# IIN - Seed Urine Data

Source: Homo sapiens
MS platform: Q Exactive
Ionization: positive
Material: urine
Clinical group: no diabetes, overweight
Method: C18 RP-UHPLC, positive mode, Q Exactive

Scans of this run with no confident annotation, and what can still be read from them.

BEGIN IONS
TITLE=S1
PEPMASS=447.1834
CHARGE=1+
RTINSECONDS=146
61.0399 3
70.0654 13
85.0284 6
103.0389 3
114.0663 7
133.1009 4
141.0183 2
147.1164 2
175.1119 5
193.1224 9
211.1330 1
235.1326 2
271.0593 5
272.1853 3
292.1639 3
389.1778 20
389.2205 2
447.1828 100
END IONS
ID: Low-mass fragments fit 147.1164 C11H15+, 141.0183 C6H5O4+, 133.1009 C10H13+, 114.0663 C4H8N3O+, 103.0389 C4H7O3+, 85.0284 C4H5O2+, 70.0654 C4H8N+. Tentative formulas, best first: C16H27N6O9+, score 0.11. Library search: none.

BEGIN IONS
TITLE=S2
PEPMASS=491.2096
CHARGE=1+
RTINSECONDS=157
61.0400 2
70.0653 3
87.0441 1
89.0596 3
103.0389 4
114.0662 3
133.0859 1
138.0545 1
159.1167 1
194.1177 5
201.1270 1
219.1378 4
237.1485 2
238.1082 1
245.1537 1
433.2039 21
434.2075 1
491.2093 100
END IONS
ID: Low-mass fragments fit 159.1167 C12H15+, 133.0859 C6H13O3+, 114.0662 C4H8N3O+, 103.0389 C4H7O3+, 89.0596 C4H9O2+, 87.0441 C4H7O2+, 70.0653 C4H8N+. Tentative formulas, best first: C18H31N6O10+, score 0.26. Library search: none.

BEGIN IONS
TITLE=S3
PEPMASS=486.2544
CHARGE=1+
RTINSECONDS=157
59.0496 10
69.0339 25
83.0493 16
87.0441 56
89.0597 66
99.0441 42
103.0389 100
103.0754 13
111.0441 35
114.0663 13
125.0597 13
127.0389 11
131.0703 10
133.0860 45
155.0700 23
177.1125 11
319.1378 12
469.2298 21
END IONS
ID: Likely formula C20H36O12 ([M+NH4]+, ion C20H40NO12+). Confidence 0.84.
Assigned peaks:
469.2298 C20H37O12+
177.1125 C8H17O4+
155.0700 C8H11O3+
133.0860 C6H13O3+
131.0703 C6H11O3+
127.0389 C6H7O3+
125.0597 C7H9O2+
111.0441 C6H7O2+
103.0754 C5H11O2+
103.0389 C4H7O3+
99.0441 C5H7O2+
89.0597 C4H9O2+
87.0441 C4H7O2+
83.0493 C5H7O+
69.0339 C4H5O+
59.0496 C3H7O+

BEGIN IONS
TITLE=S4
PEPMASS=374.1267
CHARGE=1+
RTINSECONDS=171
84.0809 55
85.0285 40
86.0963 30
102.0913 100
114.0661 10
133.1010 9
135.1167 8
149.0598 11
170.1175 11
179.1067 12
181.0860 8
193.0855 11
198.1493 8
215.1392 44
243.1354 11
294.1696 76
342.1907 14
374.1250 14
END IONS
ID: Likely formula C16H23NO7S ([M+H]+, ion C16H24NO7S+). Confidence 0.87.
Candidates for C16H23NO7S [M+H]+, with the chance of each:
O=C(CCCCc1ccc(O)c(OS(=O)(=O)O)c1)N1CCC(O)CC1: 0.46
O=C(CCCCc1ccc(O)c(OS(=O)(=O)O)c1)N1CCCC(O)C1 (in silico): 0.03
none of these: 0.51
Assigned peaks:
374.1250 C16H24NO7S+ precursor
294.1696 C16H24NO4+
198.1493 C11H20NO2+
193.0855 C11H13O3+
181.0860 C10H13O3+
179.1067 C11H15O2+
170.1175 C9H16NO2+
149.0598 C9H9O2+
135.1167 C10H15+
133.1010 C10H13+
102.0913 C5H12NO+
86.0963 C5H12N+
85.0285 C4H5O2+
84.0809 C5H10N+

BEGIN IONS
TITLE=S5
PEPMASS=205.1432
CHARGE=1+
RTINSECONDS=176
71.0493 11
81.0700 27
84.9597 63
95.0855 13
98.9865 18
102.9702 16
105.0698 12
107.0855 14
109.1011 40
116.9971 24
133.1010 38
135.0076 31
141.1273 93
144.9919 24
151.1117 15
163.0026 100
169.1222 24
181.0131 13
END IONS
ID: Likely formula C10H20O4 ([M+H]+, ion C10H21O4+). Some main peaks are unassigned, so the spectrum may be mixed.

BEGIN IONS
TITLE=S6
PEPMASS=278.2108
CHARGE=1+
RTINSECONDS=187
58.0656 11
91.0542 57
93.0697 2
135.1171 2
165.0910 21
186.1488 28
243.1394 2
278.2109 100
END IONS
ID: Likely formula C17H28NO2 ([M]+, ion C17H28NO2+). Confidence 0.89.
Candidates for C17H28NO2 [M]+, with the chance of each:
C[N+](C)(CCCCCCCC(=O)O)Cc1ccccc1 (in silico): 0.20
none of these: 0.80
Assigned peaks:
278.2109 C17H28NO2+ precursor
186.1488 C10H20NO2+
165.0910 C10H13O2+
91.0542 C7H7+
58.0656 C3H8N+

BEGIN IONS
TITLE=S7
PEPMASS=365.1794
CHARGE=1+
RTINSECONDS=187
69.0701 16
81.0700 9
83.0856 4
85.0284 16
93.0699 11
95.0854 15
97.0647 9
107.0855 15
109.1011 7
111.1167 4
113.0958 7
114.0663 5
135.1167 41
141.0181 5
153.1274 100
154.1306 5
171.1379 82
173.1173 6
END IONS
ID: Likely formula C16H28O9 ([M+H]+, ion C16H29O9+). Confidence 0.84.
Assigned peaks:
173.1173 C9H17O3+
171.1379 C10H19O2+
153.1274 C10H17O+
141.0181 C6H5O4+
135.1167 C10H15+
113.0958 C7H13O+
111.1167 C8H15+
109.1011 C8H13+
107.0855 C8H11+
97.0647 C6H9O+
95.0854 C7H11+
93.0699 C7H9+
85.0284 C4H5O2+
83.0856 C6H11+
81.0700 C6H9+
69.0701 C5H9+

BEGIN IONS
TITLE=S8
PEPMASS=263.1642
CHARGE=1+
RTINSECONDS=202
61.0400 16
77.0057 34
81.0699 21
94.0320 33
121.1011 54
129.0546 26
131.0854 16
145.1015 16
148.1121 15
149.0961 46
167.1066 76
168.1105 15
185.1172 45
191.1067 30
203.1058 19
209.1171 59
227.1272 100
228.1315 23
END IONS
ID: Best ion formula, uncertain: C16H23O3+. Confidence 0.89.
Assigned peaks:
209.1171 C12H17O3+
203.1058 C13H15O2+
191.1067 C12H15O2+
185.1172 C10H17O3+
167.1066 C10H15O2+
149.0961 C10H13O+
145.1015 C11H13+
131.0854 C10H11+
129.0546 C6H9O3+
121.1011 C9H13+
81.0699 C6H9+

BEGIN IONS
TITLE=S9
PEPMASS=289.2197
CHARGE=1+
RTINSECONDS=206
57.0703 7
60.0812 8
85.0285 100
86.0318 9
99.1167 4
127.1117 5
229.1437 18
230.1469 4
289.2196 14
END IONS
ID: Low-mass fragments fit 127.1117 C8H15O+, 85.0285 C4H5O2+, 60.0812 C3H10N+, 57.0703 C4H9+. No formula scored well. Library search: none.

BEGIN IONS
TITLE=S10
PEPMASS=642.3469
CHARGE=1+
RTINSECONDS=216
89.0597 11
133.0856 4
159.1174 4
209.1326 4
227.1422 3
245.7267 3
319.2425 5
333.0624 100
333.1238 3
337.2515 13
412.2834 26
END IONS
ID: Tentatively CC(CCC(=O)NCC(=O)O)C1CCC2C3C(O)CC4CC(OC5OC(C(=O)O)C(O)C(O)C5O)CCC4(C)C3CC(O)C12C or a related isomer (C32H51NO12, [M+H]+). Likely class: Steroids and steroid derivatives. This scan alone may not settle the call. Confidence 0.52.
Candidates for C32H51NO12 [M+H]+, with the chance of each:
CC(CCC(=O)NCC(=O)O)C1CCC2C3C(O)CC4CC(OC5OC(C(=O)O)C(O)C(O)C5O)CCC4(C)C3CC(O)C12C: 0.35
CC(CCC(=O)NCC(=O)O)C1CCC2C3CCC4CC(OC5OC(C(=O)O)C(O)C(O)C5O)CC(O)C4(C)C3CC(O)C12C: 0.08
none of these: 0.57
Assigned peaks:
412.2834 C26H38NO3+
337.2515 C24H33O+
333.0624 C19H11NO5+•
319.2425 C24H31+
159.1174 C12H15+
89.0597 C4H9O2+

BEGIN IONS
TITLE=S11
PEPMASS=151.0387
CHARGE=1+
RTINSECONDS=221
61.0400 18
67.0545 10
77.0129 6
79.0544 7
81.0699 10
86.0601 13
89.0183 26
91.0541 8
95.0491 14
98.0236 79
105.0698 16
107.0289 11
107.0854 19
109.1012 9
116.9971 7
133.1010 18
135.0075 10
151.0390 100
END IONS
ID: Best ion formula, uncertain: C8H7O3+. Some main peaks are unassigned, so the spectrum may be mixed.

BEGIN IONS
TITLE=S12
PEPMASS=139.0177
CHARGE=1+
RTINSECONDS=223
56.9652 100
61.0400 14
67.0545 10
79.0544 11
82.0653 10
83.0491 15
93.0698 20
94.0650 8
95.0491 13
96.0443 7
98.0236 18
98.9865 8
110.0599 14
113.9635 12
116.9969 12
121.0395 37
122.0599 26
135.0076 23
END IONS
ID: No formula scored well. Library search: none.

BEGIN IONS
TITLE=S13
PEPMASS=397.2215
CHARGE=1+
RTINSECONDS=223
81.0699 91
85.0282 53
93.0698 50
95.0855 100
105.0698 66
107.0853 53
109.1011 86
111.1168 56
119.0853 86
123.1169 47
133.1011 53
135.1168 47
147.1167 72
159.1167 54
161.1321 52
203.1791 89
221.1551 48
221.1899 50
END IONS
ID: Precursor loses C6H8O6 to 221.1899. Low-mass fragments fit 161.1321 C12H17+, 159.1167 C12H15+, 147.1167 C11H15+, 135.1168 C10H15+, 133.1011 C10H13+, 123.1169 C9H15+, 119.0853 C9H11+, 111.1168 C8H15+, 109.1011 C8H13+, 107.0853 C8H11+, 105.0698 C8H9+, 95.0855 C7H11+, 93.0698 C7H9+, 85.0282 C4H5O2+, 81.0699 C6H9+. No formula scored well. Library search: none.

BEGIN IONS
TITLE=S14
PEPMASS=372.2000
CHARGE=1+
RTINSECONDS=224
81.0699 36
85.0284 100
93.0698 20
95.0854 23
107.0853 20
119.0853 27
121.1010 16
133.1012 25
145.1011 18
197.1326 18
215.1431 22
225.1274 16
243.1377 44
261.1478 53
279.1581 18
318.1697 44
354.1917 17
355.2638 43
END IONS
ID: Likely formula C18H29NO7 ([M+H]+, ion C18H30NO7+). Confidence 0.81.
Assigned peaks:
354.1917 C18H28NO6+
318.1697 C18H24NO4+
279.1581 C16H23O4+
261.1478 C16H21O3+
243.1377 C16H19O2+
225.1274 C16H17O+
215.1431 C15H19O+
197.1326 C15H17+
145.1011 C11H13+
133.1012 C10H13+
121.1010 C9H13+
119.0853 C9H11+
107.0853 C8H11+
95.0854 C7H11+
93.0698 C7H9+
85.0284 C4H5O2+
81.0699 C6H9+

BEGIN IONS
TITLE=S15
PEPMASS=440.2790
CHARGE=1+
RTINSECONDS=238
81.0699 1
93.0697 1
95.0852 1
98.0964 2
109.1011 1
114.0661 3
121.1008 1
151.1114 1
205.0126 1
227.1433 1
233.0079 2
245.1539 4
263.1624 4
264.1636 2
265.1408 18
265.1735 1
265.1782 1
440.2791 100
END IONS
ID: Low-mass fragments fit 121.1008 C9H13+, 114.0661 C4H8N3O+, 109.1011 C8H13+, 98.0964 C6H12N+, 95.0852 C7H11+, 93.0697 C7H9+, 81.0699 C6H9+. No formula scored well. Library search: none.

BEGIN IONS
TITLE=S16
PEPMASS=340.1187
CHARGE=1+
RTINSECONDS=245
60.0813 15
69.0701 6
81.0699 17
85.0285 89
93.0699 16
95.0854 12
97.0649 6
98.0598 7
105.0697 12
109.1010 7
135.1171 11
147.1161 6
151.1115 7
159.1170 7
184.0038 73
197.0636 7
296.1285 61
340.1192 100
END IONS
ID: Precursor loses CO2 to 296.1285. Low-mass fragments fit 159.1170 C12H15+, 135.1171 C10H15+, 109.1010 C8H13+, 105.0697 C8H9+, 98.0598 C5H8NO+, 97.0649 C6H9O+, 95.0854 C7H11+, 93.0699 C7H9+, 85.0285 C4H5O2+, 81.0699 C6H9+, 69.0701 C5H9+, 60.0813 C3H10N+. Tentative formulas, best first: C14H23NNaO5S+, score 0.08. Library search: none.

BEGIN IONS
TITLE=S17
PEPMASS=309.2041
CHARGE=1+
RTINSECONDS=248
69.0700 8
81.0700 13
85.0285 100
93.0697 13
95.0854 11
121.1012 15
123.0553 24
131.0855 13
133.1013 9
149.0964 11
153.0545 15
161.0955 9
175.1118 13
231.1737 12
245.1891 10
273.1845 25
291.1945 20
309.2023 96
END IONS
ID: Precursor loses H2O to 291.1945. Low-mass fragments fit 153.0545 C8H9O3+, 131.0855 C10H11+, 121.1012 C9H13+, 95.0854 C7H11+, 93.0697 C7H9+, 85.0285 C4H5O2+, 81.0700 C6H9+, 69.0700 C5H9+. No formula scored well. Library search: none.

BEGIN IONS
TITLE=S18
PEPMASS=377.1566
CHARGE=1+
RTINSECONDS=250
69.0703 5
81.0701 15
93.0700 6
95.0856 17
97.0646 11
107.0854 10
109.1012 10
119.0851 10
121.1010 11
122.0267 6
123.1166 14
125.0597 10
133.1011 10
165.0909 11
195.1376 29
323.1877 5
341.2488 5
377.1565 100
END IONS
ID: Best ion formula, uncertain: C18H26NaO7+. Confidence 0.83.
Assigned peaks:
377.1565 C18H26NaO7+ precursor
195.1376 C12H19O2+
165.0909 C10H13O2+
133.1011 C10H13+
125.0597 C7H9O2+
123.1166 C9H15+
121.1010 C9H13+
119.0851 C9H11+
109.1012 C8H13+
107.0854 C8H11+
97.0646 C6H9O+
95.0856 C7H11+
93.0700 C7H9+
81.0701 C6H9+
69.0703 C5H9+

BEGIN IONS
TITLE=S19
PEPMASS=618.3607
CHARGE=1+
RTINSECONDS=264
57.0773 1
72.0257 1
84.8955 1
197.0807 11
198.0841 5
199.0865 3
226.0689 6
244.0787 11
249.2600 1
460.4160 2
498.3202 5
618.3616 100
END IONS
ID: Tentatively CC(=O)NC1C(OC2CC3C4CCC(C(C)CCC(=O)O)C4(C)CCC3C3(C)CCC(O)CC23)OC(CO)C(O)C1O or a related isomer (C32H53NO9, [M+Na]+). Likely class: Steroids and steroid derivatives. Confidence 0.52.
Candidates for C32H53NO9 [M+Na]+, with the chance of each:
CC(=O)NC1C(OC2CCC3(C)C(CCC4C3CC(O)C3(C)C(C(C)CCC(=O)O)CCC43)C2)OC(CO)C(O)C1O: 0.12
CC(=O)NC1C(OC2CCC3(C)C(C2)CC(O)C2C3CCC3(C)C(C(C)CCC(=O)O)CCC23)OC(CO)C(O)C1O: 0.11
CC(=O)NC1C(OC2CC3C4CCC(C(C)CCC(=O)O)C4(C)CCC3C3(C)CCC(O)CC23)OC(CO)C(O)C1O: 0.08
CC(=O)NC1C(OC2CC3CC(O)CCC3(C)C3CCC4(C)C(C(C)CCC(=O)O)CCC4C23)OC(CO)C(O)C1O: 0.07
CC(=O)NC1C(OC2CCC3(C)C(C2)C(O)CC2C4CCC(C(C)CCC(=O)O)C4(C)CCC23)OC(CO)C(O)C1O: 0.05
none of these: 0.57
Assigned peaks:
618.3616 C32H53NNaO9+ precursor
244.0787 C8H15NNaO6+
226.0689 C8H13NNaO5+
197.0807 C10H13O4+

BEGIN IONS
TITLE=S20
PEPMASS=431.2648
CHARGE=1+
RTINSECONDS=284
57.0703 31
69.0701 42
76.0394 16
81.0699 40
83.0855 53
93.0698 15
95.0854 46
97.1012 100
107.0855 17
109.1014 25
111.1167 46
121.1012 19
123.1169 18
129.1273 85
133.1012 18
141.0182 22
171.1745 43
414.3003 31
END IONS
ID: Low-mass fragments fit 171.1745 C11H23O+, 133.1012 C10H13+, 129.1273 C8H17O+, 123.1169 C9H15+, 121.1012 C9H13+, 111.1167 C8H15+, 109.1014 C8H13+, 107.0855 C8H11+, 97.1012 C7H13+, 95.0854 C7H11+, 93.0698 C7H9+, 83.0855 C6H11+, 81.0699 C6H9+, 76.0394 C2H6NO2+, 69.0701 C5H9+, 57.0703 C4H9+. Tentative formulas, best first: C23H35N4O4+, score 0.25. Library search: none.

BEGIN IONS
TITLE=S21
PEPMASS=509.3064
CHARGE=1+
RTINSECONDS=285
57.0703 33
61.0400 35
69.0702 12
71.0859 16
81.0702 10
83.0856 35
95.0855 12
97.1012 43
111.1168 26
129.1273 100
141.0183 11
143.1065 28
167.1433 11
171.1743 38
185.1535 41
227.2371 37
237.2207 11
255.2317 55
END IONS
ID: Low-mass fragments fit 171.1743 C11H23O+, 167.1433 C11H19O+, 143.1065 C8H15O2+, 141.0183 C6H5O4+, 129.1273 C8H17O+, 111.1168 C8H15+, 97.1012 C7H13+, 95.0855 C7H11+, 83.0856 C6H11+, 81.0702 C6H9+, 71.0859 C5H11+, 69.0702 C5H9+, 57.0703 C4H9+. Tentative formulas, best first: C23H45N2O10+, score 0.37. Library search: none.

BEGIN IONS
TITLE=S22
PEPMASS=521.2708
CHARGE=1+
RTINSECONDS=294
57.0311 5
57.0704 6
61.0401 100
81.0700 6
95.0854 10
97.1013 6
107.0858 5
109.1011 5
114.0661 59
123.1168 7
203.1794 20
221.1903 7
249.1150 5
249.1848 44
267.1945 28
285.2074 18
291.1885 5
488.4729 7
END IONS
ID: Low-mass fragments fit 123.1168 C9H15+, 114.0661 C4H8N3O+, 109.1011 C8H13+, 107.0858 C8H11+, 97.1013 C7H13+, 95.0854 C7H11+, 81.0700 C6H9+, 57.0704 C4H9+. No formula scored well. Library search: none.

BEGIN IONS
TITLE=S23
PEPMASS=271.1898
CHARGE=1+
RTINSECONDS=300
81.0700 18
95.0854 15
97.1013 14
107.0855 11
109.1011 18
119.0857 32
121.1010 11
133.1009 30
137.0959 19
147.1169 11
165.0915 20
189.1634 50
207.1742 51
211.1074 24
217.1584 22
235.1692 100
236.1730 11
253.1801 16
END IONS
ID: Likely formula C15H26O4 ([M+H]+, ion C15H27O4+). Likely class: Fatty Acyls. Confidence 0.83.
Assigned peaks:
253.1801 C15H25O3+
235.1692 C15H23O2+
217.1584 C15H21O+
207.1742 C14H23O+
189.1634 C14H21+
147.1169 C11H15+
137.0959 C9H13O+
133.1009 C10H13+
121.1010 C9H13+
119.0857 C9H11+
109.1011 C8H13+
107.0855 C8H11+
97.1013 C7H13+
95.0854 C7H11+
81.0700 C6H9+

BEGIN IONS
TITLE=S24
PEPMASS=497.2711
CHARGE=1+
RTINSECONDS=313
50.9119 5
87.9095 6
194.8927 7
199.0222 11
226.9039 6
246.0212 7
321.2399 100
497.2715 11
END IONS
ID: Likely formula C24H42O9 ([M+Na]+, ion C24H42NaO9+). This scan alone may not settle the call. Confidence 0.92.
Assigned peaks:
497.2715 C24H42NaO9+ precursor
321.2399 C18H34NaO3+
199.0222 C6H8NaO6+
